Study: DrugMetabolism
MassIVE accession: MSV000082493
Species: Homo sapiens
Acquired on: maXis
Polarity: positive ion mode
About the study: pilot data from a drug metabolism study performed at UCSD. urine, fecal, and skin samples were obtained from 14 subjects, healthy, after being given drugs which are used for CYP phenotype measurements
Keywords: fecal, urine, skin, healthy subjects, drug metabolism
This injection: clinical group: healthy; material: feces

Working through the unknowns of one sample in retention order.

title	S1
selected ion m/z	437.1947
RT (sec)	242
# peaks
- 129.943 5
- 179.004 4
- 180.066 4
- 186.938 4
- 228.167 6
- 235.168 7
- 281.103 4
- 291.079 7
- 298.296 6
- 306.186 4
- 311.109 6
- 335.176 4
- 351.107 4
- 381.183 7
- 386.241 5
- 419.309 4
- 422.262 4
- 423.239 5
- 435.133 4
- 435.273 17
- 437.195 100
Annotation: Best ion formula, uncertain: C24H30NaO6+. This ion alone may not settle the call.

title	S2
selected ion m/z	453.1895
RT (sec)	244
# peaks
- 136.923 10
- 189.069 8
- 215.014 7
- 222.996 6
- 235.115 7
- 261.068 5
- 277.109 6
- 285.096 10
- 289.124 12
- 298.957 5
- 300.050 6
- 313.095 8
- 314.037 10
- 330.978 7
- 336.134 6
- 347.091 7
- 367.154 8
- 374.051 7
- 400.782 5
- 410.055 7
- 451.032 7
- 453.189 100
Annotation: Best ion formula, uncertain: C24H30NaO7+. This ion alone may not settle the call.

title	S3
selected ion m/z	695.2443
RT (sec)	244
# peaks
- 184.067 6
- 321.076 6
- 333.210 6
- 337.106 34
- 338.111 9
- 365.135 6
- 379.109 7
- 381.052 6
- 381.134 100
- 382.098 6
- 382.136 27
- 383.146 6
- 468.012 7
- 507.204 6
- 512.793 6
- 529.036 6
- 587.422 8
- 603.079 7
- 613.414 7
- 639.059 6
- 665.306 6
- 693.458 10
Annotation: Formula candidates: C40H39O11+, score 0.09. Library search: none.

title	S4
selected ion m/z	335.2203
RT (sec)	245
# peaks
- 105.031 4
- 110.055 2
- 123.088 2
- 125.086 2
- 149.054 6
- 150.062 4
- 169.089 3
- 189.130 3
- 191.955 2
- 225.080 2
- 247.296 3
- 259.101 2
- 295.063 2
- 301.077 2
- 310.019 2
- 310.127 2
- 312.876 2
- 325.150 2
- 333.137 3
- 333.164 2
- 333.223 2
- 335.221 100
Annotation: Best ion formula, uncertain: C18H32NaO4+. A better scan would help confirm this.

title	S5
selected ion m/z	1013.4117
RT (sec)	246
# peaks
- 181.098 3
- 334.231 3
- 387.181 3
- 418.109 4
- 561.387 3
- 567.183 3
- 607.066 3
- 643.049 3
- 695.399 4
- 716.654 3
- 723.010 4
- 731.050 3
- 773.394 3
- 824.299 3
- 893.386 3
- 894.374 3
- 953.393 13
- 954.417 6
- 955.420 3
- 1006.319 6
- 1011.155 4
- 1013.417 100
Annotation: Best ion formula, uncertain: C46H70NaO23+. A better scan would help confirm this.
Peaks:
- 893.386: C39H66NaO21+
- 953.393: C44H66NaO21+ (C2H4O2 lost)
- 1013.417: C46H70NaO23+ (precursor)

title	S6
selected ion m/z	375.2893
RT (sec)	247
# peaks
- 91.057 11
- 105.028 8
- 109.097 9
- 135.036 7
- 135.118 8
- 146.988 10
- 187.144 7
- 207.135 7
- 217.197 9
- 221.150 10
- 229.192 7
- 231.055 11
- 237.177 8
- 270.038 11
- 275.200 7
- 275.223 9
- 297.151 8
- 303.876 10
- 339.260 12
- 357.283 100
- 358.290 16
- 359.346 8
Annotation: Ion formula C24H39O3+; adduct and structure open.

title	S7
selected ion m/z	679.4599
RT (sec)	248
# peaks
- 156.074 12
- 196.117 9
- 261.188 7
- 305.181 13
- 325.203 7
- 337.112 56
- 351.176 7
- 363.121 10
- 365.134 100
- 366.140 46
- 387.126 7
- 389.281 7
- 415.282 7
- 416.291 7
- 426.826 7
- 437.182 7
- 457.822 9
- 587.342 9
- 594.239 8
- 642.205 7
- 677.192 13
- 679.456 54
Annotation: Best ion formula, uncertain: C33H68NaO12+. This ion alone may not settle the call.

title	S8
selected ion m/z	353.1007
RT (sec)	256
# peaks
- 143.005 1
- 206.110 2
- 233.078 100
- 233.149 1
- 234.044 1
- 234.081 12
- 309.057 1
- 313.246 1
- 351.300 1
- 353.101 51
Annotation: C18H18NaO6+; most likely C18H18O6 as [M+Na]+. No structure assigned.
Candidates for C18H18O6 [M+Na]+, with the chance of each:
- O=C(OCCOCCOC(=O)c1ccccc1O)c1ccccc1 (in silico) (22%)
- none of these (78%)

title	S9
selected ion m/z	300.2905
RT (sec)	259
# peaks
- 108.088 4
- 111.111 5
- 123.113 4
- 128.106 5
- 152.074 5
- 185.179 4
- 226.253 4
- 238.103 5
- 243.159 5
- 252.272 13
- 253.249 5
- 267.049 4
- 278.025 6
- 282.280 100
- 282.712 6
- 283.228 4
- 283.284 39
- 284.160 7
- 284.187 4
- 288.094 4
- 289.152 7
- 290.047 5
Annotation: C18H38NO2+; most likely C18H37NO2 as [M+H]+. No structure assigned.
Peaks:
- 128.106: C7H14NO+
- 226.253: C15H32N+ (C3H6O2 lost)
- 253.249: C17H33O+ (CH5NO lost)
- 282.280: C18H36NO+ (H2O lost)

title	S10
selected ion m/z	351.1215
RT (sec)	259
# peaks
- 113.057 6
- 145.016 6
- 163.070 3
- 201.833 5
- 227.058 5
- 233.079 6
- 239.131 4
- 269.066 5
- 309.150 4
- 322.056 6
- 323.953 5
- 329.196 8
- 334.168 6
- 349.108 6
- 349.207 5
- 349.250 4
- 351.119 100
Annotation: Ion formula C19H20NaO5+; adduct and structure open. This ion alone may not settle the call.

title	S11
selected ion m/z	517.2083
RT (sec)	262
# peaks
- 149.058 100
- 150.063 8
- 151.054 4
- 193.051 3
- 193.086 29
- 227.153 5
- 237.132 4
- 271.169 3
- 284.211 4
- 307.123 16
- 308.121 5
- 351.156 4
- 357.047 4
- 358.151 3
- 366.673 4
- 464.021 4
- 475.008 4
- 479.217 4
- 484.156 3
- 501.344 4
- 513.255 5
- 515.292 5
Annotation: Best ion formula, uncertain: C27H33O10+.
Peaks:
- 149.058: C9H9O2+
- 193.086: C11H13O3+
- 237.132: C10H21O6+
Candidates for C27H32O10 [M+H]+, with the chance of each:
- O=C(CCCC(=O)OCCOCCOC(=O)c1ccccc1)OCCOCCOC(=O)c1ccccc1 (in silico) (17%)
- none of these (83%)

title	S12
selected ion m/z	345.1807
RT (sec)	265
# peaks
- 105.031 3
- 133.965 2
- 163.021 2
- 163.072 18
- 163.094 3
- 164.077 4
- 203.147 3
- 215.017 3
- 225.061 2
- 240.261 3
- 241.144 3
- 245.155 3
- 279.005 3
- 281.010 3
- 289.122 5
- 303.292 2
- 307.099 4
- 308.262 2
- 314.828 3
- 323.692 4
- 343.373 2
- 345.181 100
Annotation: Best ion formula, uncertain: C19H25N2O4+. A better scan would help confirm this.

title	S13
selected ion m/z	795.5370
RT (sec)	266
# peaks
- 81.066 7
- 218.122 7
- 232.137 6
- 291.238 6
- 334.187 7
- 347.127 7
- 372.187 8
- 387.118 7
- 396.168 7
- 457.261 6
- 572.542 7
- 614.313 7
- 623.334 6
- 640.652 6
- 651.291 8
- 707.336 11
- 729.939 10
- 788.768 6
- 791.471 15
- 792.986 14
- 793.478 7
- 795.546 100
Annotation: Best ion formula, uncertain: C39H80NaO14+. This ion alone may not settle the call.

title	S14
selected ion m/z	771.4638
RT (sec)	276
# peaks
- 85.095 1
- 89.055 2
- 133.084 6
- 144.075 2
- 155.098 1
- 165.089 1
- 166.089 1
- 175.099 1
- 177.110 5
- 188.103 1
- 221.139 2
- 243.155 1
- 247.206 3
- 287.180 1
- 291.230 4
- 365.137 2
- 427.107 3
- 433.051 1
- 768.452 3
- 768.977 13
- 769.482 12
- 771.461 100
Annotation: Formula: undetermined. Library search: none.

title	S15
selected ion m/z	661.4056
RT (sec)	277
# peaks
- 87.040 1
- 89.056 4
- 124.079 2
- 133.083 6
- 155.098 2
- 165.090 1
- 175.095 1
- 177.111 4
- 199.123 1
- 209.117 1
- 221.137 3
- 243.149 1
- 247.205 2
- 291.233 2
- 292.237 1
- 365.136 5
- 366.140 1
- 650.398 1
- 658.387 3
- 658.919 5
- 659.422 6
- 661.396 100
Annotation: Best ion formula, uncertain: C30H61O15+.

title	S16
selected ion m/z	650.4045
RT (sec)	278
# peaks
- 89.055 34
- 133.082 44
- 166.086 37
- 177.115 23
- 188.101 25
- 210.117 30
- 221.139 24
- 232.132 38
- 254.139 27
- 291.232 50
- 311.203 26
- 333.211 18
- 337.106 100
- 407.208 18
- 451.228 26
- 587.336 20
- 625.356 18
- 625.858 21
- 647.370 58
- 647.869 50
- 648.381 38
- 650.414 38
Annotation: Formula: undetermined. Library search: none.

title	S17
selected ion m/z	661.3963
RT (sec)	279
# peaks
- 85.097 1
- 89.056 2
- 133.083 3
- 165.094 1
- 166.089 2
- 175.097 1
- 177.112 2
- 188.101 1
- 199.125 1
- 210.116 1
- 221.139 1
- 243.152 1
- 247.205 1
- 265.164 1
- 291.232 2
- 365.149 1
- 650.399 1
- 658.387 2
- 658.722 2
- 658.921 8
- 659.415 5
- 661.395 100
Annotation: Best ion formula, uncertain: C30H61O15+.

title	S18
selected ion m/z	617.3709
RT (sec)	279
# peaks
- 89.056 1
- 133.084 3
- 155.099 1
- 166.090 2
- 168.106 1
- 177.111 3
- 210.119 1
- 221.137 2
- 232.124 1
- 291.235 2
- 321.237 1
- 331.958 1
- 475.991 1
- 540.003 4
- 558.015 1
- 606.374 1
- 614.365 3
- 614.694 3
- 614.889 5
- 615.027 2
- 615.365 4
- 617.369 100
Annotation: Best ion formula, uncertain: C28H57O14+. A better scan would help confirm this.

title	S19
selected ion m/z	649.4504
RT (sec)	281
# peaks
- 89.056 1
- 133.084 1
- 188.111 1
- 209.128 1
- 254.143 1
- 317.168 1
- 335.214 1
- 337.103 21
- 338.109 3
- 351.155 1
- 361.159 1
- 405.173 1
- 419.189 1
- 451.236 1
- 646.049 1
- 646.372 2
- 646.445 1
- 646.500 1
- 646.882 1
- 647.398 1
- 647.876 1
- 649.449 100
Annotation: Best ion formula, uncertain: C32H66NaO11+. This ion alone may not settle the call.

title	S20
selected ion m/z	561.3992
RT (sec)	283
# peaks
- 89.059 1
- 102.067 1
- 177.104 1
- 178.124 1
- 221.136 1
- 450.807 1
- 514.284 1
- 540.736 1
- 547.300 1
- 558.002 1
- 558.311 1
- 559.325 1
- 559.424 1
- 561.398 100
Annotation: Best ion formula, uncertain: C28H58NaO9+. A better scan would help confirm this.

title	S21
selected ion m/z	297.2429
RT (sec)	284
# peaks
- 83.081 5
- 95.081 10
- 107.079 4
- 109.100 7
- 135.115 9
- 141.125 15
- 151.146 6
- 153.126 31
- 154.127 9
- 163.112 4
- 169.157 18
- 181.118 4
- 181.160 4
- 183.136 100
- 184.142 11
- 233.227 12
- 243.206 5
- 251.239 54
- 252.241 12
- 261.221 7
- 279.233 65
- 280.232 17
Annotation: C18H33O3+; most likely C18H32O3 as [M+H]+. No structure assigned.
Peaks:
- 109.100: C8H13+
- 135.115: C10H15+
- 141.125: C9H17O+
- 151.146: C11H19+
- 153.126: C10H17O+
- 163.112: C11H15O+
- 169.157: C11H21O+
- 183.136: C11H19O2+
- 233.227: C17H29+ (CH2O2 + H2O lost)
- 261.221: C18H29O+ (2 H2O lost)
- 279.233: C18H31O2+ (H2O lost)

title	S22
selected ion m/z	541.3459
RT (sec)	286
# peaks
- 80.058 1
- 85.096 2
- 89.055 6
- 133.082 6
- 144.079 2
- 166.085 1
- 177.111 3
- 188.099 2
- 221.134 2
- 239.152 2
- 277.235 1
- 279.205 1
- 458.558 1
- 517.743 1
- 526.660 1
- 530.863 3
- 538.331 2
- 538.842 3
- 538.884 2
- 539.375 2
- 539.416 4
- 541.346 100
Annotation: Formula: undetermined. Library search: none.
